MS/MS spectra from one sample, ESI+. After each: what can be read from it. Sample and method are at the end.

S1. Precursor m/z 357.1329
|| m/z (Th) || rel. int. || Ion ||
|| 57.0703 || 181 || C4H9+ ||
|| 90.9768 || 83 ||  ||
|| 173.2083 || 55 ||  ||
|| 273.1451 || 95 ||  ||
|| 301.1066 || 999 || C17H17O5+ ||
|| 329.2106 || 91 ||  ||
|| 357.1317 || 326 || C20H21O6+ precursor ||
-> Best ion formula, uncertain: C20H21O6+. RT 379 s.

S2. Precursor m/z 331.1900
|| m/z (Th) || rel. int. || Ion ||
|| 57.0703 || 488 || C4H9+ ||
|| 177.0543 || 192 || C10H9O3+ ||
|| 215.1067 || 329 || C14H15O2+ ||
|| 217.0859 || 358 || C13H13O3+ ||
|| 233.1172 || 941 || C14H17O3+ ||
|| 239.1068 || 94 ||  ||
|| 257.1169 || 257 || C16H17O3+ ||
|| 295.1674 || 66 ||  ||
|| 313.1796 || 999 || C20H25O3+ ||
|| 331.1899 || 353 || C20H27O4+ precursor ||
-> C20H27O4+; most likely C20H26O4 as [M+H]+. No structure assigned. RT 398 s.

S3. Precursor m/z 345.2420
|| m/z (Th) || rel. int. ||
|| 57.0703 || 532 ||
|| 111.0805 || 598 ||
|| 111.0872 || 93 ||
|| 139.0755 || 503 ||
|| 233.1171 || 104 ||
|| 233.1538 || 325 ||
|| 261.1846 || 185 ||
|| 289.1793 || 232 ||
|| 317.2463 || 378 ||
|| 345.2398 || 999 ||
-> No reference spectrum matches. Tentative formulas, best first: C22H33O3+ 0.90. Under C22H33O3+: peaks explained: 317.2463 C21H33O2+, 289.1793 C18H25O3+, 261.1846 C17H25O2+, 233.1538 C15H21O2+, 233.1171 C14H17O3+, 139.0755 C8H11O2+, 111.0805 C7H11O+, 57.0703 C4H9+. Neutral losses: CO to 317.2463, C4H8 to 289.1793. RT 401 s.

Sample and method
Source given for the study: environmental samples
MS platform: Q Exactive
Method: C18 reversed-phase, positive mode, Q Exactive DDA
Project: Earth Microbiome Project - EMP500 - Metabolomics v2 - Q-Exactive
